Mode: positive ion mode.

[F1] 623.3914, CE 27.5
{623.3903, 1.000} <precursor>;{605.3804, 0.612} <C36H54NaO6+>;{331.1868, 0.063};{315.1939, 0.026} <C18H28NaO3+>;{295.2264, 0.069} <C18H31O3+>;{277.2168, 0.026} <C18H29O2+>;
{275.1994, 0.022};{119.0856, 0.023};{107.0494, 0.020};{105.0708, 0.020};{95.0859, 0.025} <C7H11+>;{95.0496, 0.030} <C6H7O+>;
{93.0700, 0.048} <C7H9+>;{81.0704, 0.076} <C6H9+>;{79.0547, 0.024};{67.0548, 0.031} <C5H7+>;{57.0706, 0.021};{55.0550, 0.021}
What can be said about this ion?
Tentative composition C36H56NaO7+.

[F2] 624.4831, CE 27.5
{295.2263, 0.769} <C18H31O3+>;{277.2159, 1.000} <C18H29O2+>;{165.1271, 0.479} <C11H17O+>;{151.1114, 0.334} <C10H15O+>;{107.0859, 0.317} <C8H11+>;{105.0702, 0.388} <C8H9+>;
{95.0859, 0.468} <C7H11+>;{95.0495, 0.323} <C6H7O+>;{93.0703, 0.532} <C7H9+>;{91.0547, 0.473} <C7H7+>;{85.1017, 0.415} <C6H13+>;{83.0860, 0.331} <C6H11+>;
{81.0705, 0.724} <C6H9+>;{79.0549, 0.464} <C6H7+>;{69.0705, 0.308} <C5H9+>;{67.0550, 0.599} <C5H7+>;{57.0706, 0.234} <C4H9+>;{55.0551, 0.565} <C4H7+>
Annotation?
Ion C36H66NO7+, likely [M+NH4]+ of C36H62O7; structure open.
Possible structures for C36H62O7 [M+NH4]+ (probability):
  CCCCCC1OC1CC1OC1CCCCCCCC(=O)OC(=O)CCCCCCCC1OC1CC1OC1CCCCC (in silico) 0.08
  CCCCCC1OC1CC=CCCCCCCCC(=O)OOOC(=O)CCCCCCCC=CCC1OC1CCCCC (in silico) 0.03
  other 0.89

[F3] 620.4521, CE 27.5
{293.2104, 0.686} <C18H29O3+>;{291.1948, 0.754} <C18H27O3+>;{275.2003, 0.536} <C18H27O2+>;{165.1275, 0.507} <C11H17O+>;{119.0856, 0.513} <C9H11+>;{107.0857, 0.470} <C8H11+>;
{107.0495, 0.441} <C7H7O+>;{105.0701, 0.526} <C8H9+>;{97.1015, 0.405} <C7H13+>;{95.0860, 0.492} <C7H11+>;{95.0496, 0.709} <C6H7O+>;{93.0703, 0.562} <C7H9+>;
{91.0547, 0.733} <C7H7+>;{83.0862, 0.413} <C6H11+>;{81.0704, 1.000} <C6H9+>;{79.0548, 0.771} <C6H7+>;{67.0551, 0.672} <C5H7+>;{55.0551, 0.969} <C4H7+>
Identity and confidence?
Ion C36H62NO7+, likely [M+NH4]+ of C36H58O7; structure open.

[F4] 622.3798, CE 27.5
{425.2884, 0.538} <C24H41O6+>;{407.2789, 0.248};{127.0389, 0.941} <C6H7O3+>;{109.1014, 0.220} <C8H13+>;{109.0287, 0.476} <C6H5O2+>;{99.0443, 1.000} <C5H7O2+>;
{97.0287, 0.613} <C5H5O2+>;{95.0858, 0.596} <C7H11+>;{93.0702, 0.267} <C7H9+>;{85.0289, 0.264} <C4H5O2+>;{81.0704, 0.870} <C6H9+>;{81.0340, 0.560} <C5H5O+>;
{79.0546, 0.232} <C6H7+>;{69.0706, 0.313} <C5H9+>;{69.0341, 0.602} <C4H5O+>;{67.0549, 0.853} <C5H7+>;{55.0551, 0.280} <C4H7+>;{55.0187, 0.304} <C3H3O+>
What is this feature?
Tentatively CCCCCC=CCC=CCCCCCCCC(=O)OCC1OC(OC2OC(CO)C(O)C(O)C2O)C(O)C(O)C1O or a related isomer (C30H52O12, [M+NH4]+).
Possible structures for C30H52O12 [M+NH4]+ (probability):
  CCCCCC=CCC=CCCCCCCCC(=O)OCC1(OC2OC(CO)C(O)C(O)C2O)OC(CO)C(O)C1O 0.06
  CCCCCC=CCC=CCCCCCCCC(=O)OCC1OC(OC2(CO)OC(CO)C(O)C2O)C(O)C(O)C1O 0.06
  CCCCCC=CCC=CCCCCCCCC(=O)OCC1OC(CO)(OC2OC(CO)C(O)C(O)C2O)C(O)C1O 0.03
  CCCCCC=CCC=CCCCCCCCC(=O)OCC1OC(OC2OC(CO)C(O)C(O)C2O)C(O)C(O)C1O 0.03
  other 0.82

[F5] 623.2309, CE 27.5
{323.1096, 1.000} <C14H20NaO7+>
Annotation?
Tentative composition C28H40NaO14+.

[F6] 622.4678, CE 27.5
{295.2263, 1.000} <C18H31O3+>;{277.2157, 0.628} <C18H29O2+>;{165.1273, 0.704} <C11H17O+>;{133.1011, 0.193} <C10H13+>;{113.0963, 0.473} <C7H13O+>;{107.0494, 0.256} <C7H7O+>;
{105.0704, 0.225} <C8H9+>;{95.0858, 0.396} <C7H11+>;{93.0703, 0.350} <C7H9+>;{91.0546, 0.327} <C7H7+>;{85.1017, 0.583} <C6H13+>;{81.0703, 0.471} <C6H9+>;
{81.0340, 0.197} <C5H5O+>;{79.0547, 0.317} <C6H7+>;{69.0704, 0.223} <C5H9+>;{67.0549, 0.415} <C5H7+>;{57.0707, 0.247} <C4H9+>;{55.0550, 0.258} <C4H7+>
Which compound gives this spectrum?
Ion C36H64NO7+, likely [M+NH4]+ of C36H60O7; structure open.

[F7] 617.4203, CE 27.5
{289.1068, 0.481} <C16H17O5+>;{193.0491, 0.457} <C10H9O4+>;{167.1062, 0.433} <C10H15O2+>;{157.1009, 0.420} <C12H13+>;{145.1011, 0.498} <C11H13+>;{143.0855, 0.422} <C11H11+>;
{131.0855, 0.349} <C10H11+>;{121.1013, 0.548} <C9H13+>;{119.0855, 0.539} <C9H11+>;{107.0860, 0.467} <C8H11+>;{105.0702, 0.914} <C8H9+>;{97.0651, 1.000} <C6H9O+>;
{93.0703, 0.554} <C7H9+>;{91.0546, 0.611} <C7H7+>;{81.0704, 0.516} <C6H9+>;{79.0547, 0.449} <C6H7+>;{69.0706, 0.356} <C5H9+>;{67.0550, 0.368} <C5H7+>
Best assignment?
Tentative composition C40H57O5+.

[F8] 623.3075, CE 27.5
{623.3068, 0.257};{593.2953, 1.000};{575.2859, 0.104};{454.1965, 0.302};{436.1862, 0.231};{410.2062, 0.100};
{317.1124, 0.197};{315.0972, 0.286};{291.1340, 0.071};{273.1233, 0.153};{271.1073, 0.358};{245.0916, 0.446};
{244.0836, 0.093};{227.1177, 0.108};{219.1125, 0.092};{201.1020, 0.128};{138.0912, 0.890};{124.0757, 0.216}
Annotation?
Low-mass fragments fit 138.0912 C8H12NO+, 124.0757 C7H10NO+.

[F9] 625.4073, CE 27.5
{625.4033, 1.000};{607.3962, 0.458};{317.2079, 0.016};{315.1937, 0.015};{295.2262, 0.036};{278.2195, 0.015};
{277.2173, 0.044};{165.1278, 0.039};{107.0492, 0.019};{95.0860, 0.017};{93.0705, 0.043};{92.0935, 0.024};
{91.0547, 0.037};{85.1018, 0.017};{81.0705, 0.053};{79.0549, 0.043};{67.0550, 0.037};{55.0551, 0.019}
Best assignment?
Mass differences fit H2O to 607.3962. Candidate ion formulas, none certain: C36H58NaO7+ 0.69; C33H57N2O9+ 0.24. The first would be C36H58O7 as [M+Na]+. If C36H58NaO7+: assigned ions: 607.3962 C36H56NaO6+, 295.2262 C18H31O3+, 277.2173 C18H29O2+, 165.1278 C11H17O+, 107.0492 C7H7O+, 93.0705 C7H9+, 91.0547 C7H7+, 81.0705 C6H9+, 79.0549 C6H7+, 67.0550 C5H7+, 55.0551 C4H7+.

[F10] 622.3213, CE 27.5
{331.1530, 0.170} <C19H23O5+>;{245.1377, 0.165} <C12H21O5+>;{227.1271, 1.000} <C12H19O4+>;{209.1166, 0.125} <C12H17O3+>;{191.1063, 0.447} <C12H15O2+>;{181.1217, 0.344} <C11H17O2+>;
{163.1113, 0.285} <C11H15O+>;{153.1269, 0.165} <C10H17O+>;{151.0751, 0.147} <C9H11O2+>;{145.1011, 0.091} <C11H13+>;{137.0593, 0.180} <C8H9O2+>;{135.1164, 0.098} <C10H15+>;
{111.0806, 0.140} <C7H11O+>;{111.0442, 0.431} <C6H7O2+>;{109.1012, 0.093} <C8H13+>;{93.0702, 0.087} <C7H9+>;{83.0496, 0.138} <C5H7O+>;{67.0548, 0.121} <C5H7+>
What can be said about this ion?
Tentative composition C32H48NO11+.

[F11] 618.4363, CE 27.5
{291.1949, 0.768} <C18H27O3+>;{275.2003, 0.547} <C18H27O2+>;{163.1115, 0.381} <C11H15O+>;{145.1010, 0.312} <C11H13+>;{119.0856, 0.526} <C9H11+>;{117.0700, 0.326} <C9H9+>;
{107.0858, 0.368} <C8H11+>;{105.0701, 0.548} <C8H9+>;{95.0858, 0.359} <C7H11+>;{95.0494, 0.363} <C6H7O+>;{93.0703, 0.552} <C7H9+>;{91.0547, 0.632} <C7H7+>;
{83.0860, 0.469} <C6H11+>;{81.0704, 1.000} <C6H9+>;{79.0548, 0.714} <C6H7+>;{69.0705, 0.341} <C5H9+>;{67.0549, 0.602} <C5H7+>;{55.0551, 0.737} <C4H7+>
Which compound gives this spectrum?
Ion C36H60NO7+, likely [M+NH4]+ of C36H56O7; structure open.

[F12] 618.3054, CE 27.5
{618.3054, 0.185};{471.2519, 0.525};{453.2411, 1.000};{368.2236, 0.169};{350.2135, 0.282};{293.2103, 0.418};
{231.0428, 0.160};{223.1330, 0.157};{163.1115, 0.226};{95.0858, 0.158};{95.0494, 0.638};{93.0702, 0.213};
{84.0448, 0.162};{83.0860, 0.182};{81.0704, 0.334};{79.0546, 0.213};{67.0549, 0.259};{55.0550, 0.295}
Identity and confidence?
Low-mass fragments fit 95.0858 C7H11+, 95.0494 C6H7O+, 93.0702 C7H9+, 84.0448 C4H6NO+, 83.0860 C6H11+, 81.0704 C6H9+, 79.0546 C6H7+, 67.0549 C5H7+. Often a marker: 84.0448 (glutamate or glutamine fragment); isomers are possible. Candidate ion formulas, none certain: C28H48N3O10S+ 0.10.

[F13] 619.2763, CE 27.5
{619.2753, 0.234} <precursor>;{589.2649, 0.043} <C32H37N4O7+>;{482.1919, 0.042} <C25H28N3O7+>;{456.2124, 0.243} <C24H30N3O6+>;{426.2016, 0.215} <C23H28N3O5+>;{408.1920, 0.023};
{382.2119, 0.534} <C22H28N3O3+>;{380.1962, 0.077} <C22H26N3O3+>;{285.1231, 0.054} <C16H17N2O3+>;{259.1437, 1.000} <C15H19N2O2+>;{258.1358, 0.032};{241.1332, 0.114} <C15H17N2O+>;
{200.1306, 0.046};{199.1226, 0.042} <C13H15N2+>;{164.0704, 0.042} <C9H10NO2+>;{136.0759, 0.025}
Annotation?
Tentative composition C33H39N4O8+.

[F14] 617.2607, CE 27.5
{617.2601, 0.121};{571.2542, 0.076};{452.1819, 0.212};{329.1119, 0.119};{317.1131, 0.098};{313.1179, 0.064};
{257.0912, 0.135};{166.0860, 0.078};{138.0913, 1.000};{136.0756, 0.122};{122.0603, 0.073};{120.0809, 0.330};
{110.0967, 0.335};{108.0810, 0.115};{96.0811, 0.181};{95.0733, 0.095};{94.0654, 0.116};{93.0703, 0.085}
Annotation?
Low-mass fragments fit 138.0913 C8H12NO+, 136.0756 C8H10NO+, 122.0603 C7H8NO+, 120.0809 C8H10N+, 110.0967 C7H12N+, 108.0810 C7H10N+, 96.0811 C6H10N+, 94.0654 C6H8N+, 93.0703 C7H9+. Often a marker: 120.0809 (phenylalanine immonium); isomers are possible. Candidate ion formulas, none certain: C33H37N4O8+ 0.29.

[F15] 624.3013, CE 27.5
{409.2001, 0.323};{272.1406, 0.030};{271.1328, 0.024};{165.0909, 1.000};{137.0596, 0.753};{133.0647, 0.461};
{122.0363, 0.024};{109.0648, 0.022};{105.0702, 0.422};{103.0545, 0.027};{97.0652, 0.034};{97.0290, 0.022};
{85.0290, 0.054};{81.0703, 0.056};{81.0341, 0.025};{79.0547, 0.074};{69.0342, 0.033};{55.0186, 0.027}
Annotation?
Candidate ion formulas, none certain: C31H46NO12+ 0.63. The first would be C31H42O12 as [M+NH4]+. If C31H46NO12+: main product ions: 165.0909 C10H13O2+, 137.0596 C8H9O2+, 133.0647 C9H9O+, 105.0702 C8H9+, 85.0290 C4H5O2+, 81.0703 C6H9+, 79.0547 C6H7+.

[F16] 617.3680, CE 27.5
{327.2520, 0.368} <C19H35O4+>;{289.1065, 0.974} <C16H17O5+>;{245.0809, 0.315} <C14H13O4+>;{193.0493, 0.380} <C10H9O4+>;{133.1011, 0.286} <C10H13+>;{121.1015, 0.526} <C9H13+>;
{107.0857, 0.462} <C8H11+>;{105.0700, 0.405} <C8H9+>;{97.0651, 1.000} <C6H9O+>;{95.0856, 0.484} <C7H11+>;{93.0704, 0.627} <C7H9+>;{91.0544, 0.393} <C7H7+>;
{83.0861, 0.458} <C6H11+>;{81.0703, 0.652} <C6H9+>;{79.0547, 0.437} <C6H7+>;{69.0706, 0.513} <C5H9+>;{67.0550, 0.527} <C5H7+>;{55.0551, 0.510} <C4H7+>
Annotation?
Tentative composition C35H53O9+.

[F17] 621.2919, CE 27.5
{621.2893, 0.318} <precursor>;{591.2798, 0.042} <C32H39N4O7+>;{482.1892, 0.042};{457.2155, 0.038};{456.2118, 0.225} <C24H30N3O6+>;{428.2076, 0.034};
{426.2014, 0.206} <C23H28N3O5+>;{384.2174, 0.052};{383.2151, 0.073};{382.2119, 0.517} <C22H28N3O3+>;{380.1961, 0.071} <C22H26N3O3+>;{285.1223, 0.040};
{260.1469, 0.146};{259.1436, 1.000} <C15H19N2O2+>;{258.1358, 0.037};{241.1331, 0.098} <C15H17N2O+>;{200.1301, 0.043};{199.1227, 0.037}
Best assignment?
Tentative composition C33H41N4O8+.

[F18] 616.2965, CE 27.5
{255.1223, 0.168} <C13H19O5+>;{237.1118, 0.126} <C13H17O4+>;{211.0962, 0.038};{163.0751, 0.225} <C10H11O2+>;{151.0750, 0.020};{137.0596, 1.000} <C8H9O2+>;
{131.0490, 0.153} <C9H7O+>;{122.0364, 0.026};{103.0545, 0.042} <C8H7+>;{57.0343, 0.020}
Identity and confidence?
Tentative composition C29H46NO13+.

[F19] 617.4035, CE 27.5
{137.0596, 1.000} <C8H9O2+>;{122.0363, 0.040}
Best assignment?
Tentative composition C36H57O8+.

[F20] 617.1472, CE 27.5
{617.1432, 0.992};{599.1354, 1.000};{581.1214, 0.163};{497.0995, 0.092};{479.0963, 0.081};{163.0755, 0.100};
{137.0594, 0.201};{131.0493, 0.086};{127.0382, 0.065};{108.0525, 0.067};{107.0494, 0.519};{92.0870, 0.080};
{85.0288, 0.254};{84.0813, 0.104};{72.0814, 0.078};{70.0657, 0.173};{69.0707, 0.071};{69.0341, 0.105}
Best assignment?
Low-mass fragments fit 107.0494 C7H7O+, 85.0288 C4H5O2+, 84.0813 C5H10N+, 72.0814 C4H10N+, 70.0657 C4H8N+, 69.0341 C4H5O+. Often a marker: 70.0657 (proline immonium); isomers are possible.

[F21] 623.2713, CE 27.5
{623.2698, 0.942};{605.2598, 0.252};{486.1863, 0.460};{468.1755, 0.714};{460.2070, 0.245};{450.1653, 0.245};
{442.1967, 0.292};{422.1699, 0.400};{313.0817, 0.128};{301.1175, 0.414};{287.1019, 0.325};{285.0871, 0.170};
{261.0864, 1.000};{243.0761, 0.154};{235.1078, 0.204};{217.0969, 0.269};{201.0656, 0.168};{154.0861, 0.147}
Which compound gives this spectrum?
Mass differences fit H2O to 605.2598. Low-mass fragments fit 154.0861 C8H12NO2+. Candidate ion formulas, none certain: C32H39N4O9+ 0.20.

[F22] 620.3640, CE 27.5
{423.2734, 0.675} <C24H39O6+>;{127.0390, 1.000} <C6H7O3+>;{121.1012, 0.313} <C9H13+>;{109.1015, 0.277} <C8H13+>;{109.0287, 0.544} <C6H5O2+>;{107.0857, 0.317} <C8H11+>;
{99.0443, 0.964} <C5H7O2+>;{97.0287, 0.559} <C5H5O2+>;{95.0859, 0.584} <C7H11+>;{93.0702, 0.614} <C7H9+>;{91.0546, 0.301} <C7H7+>;{85.0290, 0.272} <C4H5O2+>;
{81.0704, 0.752} <C6H9+>;{81.0340, 0.713} <C5H5O+>;{79.0547, 0.602} <C6H7+>;{69.0342, 0.620} <C4H5O+>;{67.0549, 0.763} <C5H7+>;{55.0187, 0.355} <C3H3O+>
What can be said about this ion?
Tentatively CCC=CCC=CCC=CCCCCCCCC(=O)OCC1OC(CO)(OC2OC(CO)C(O)C(O)C2O)C(O)C1O or a related isomer (C30H50O12, [M+NH4]+).
Possible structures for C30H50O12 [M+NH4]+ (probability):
  CCC=CCC=CCC=CCCCCCCCC(=O)OCC1OC(CO)(OC2OC(CO)C(O)C(O)C2O)C(O)C1O 0.08
  CCC=CCC=CCC=CCCCCCCCC(=O)OCC1OC(OC2(CO)OC(CO)C(O)C2O)C(O)C(O)C1O 0.07
  CCC=CCC=CCC=CCCCCCCCC(=O)OCC1(OC2OC(CO)C(O)C(O)C2O)OC(CO)C(O)C1O 0.07
  other 0.78

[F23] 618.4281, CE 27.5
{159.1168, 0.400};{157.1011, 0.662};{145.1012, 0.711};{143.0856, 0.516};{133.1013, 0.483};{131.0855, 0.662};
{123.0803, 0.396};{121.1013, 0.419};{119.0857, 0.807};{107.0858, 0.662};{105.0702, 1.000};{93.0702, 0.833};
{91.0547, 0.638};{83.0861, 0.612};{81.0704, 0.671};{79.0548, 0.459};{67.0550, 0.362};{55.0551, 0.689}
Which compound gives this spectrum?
Low-mass fragments fit 159.1168 C12H15+, 157.1011 C12H13+, 145.1012 C11H13+, 143.0856 C11H11+, 133.1013 C10H13+, 131.0855 C10H11+, 123.0803 C8H11O+, 121.1013 C9H13+, 119.0857 C9H11+, 107.0858 C8H11+, 105.0702 C8H9+, 93.0702 C7H9+, 91.0547 C7H7+, 83.0861 C6H11+, 81.0704 C6H9+, 79.0548 C6H7+. Often a marker: 91.0547 (benzyl or tropylium); isomers are possible. Candidate ion formulas, none certain: C36H61NO5P+ 0.15.

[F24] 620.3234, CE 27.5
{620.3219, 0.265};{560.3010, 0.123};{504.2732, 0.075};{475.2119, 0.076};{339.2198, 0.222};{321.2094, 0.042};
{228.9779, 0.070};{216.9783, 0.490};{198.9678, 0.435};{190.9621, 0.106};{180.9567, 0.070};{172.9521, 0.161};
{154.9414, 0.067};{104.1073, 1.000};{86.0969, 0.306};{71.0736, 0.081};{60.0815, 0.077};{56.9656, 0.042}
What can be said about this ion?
Low-mass fragments fit 104.1073 C5H14NO+, 86.0969 C5H12N+. Often a marker: 104.1073 (choline), 86.0969 (leucine or isoleucine immonium); isomers are possible.

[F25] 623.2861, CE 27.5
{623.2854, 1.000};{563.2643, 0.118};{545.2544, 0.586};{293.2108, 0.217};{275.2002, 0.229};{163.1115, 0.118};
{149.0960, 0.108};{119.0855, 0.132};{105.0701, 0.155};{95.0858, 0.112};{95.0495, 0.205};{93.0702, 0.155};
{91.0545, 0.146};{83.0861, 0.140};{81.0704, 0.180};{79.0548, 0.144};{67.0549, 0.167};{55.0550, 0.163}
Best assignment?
Mass differences fit C2H4O2 to 563.2643. Candidate ion formulas, none certain: C35H43O10+ 0.66; C23H47N2O17+ 0.25. The first would be C35H42O10 as [M+H]+. If C35H43O10+: fragment formulas: 563.2643 C33H39O8+, 545.2544 C33H37O7+, 293.2108 C18H29O3+, 275.2002 C18H27O2+, 163.1115 C11H15O+, 149.0960 C10H13O+, 119.0855 C9H11+, 105.0701 C8H9+, 95.0858 C7H11+, 95.0495 C6H7O+, 93.0702 C7H9+, 91.0545 C7H7+, 83.0861 C6H11+, 81.0704 C6H9+, 79.0548 C6H7+, 67.0549 C5H7+, 55.0550 C4H7+.

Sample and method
Study organism: Cycas revoluta
Mass spectrometer: Q Exactive
Dataset: Reference metabolome of Cycas revoluta, several tissues, redundant spectra removed
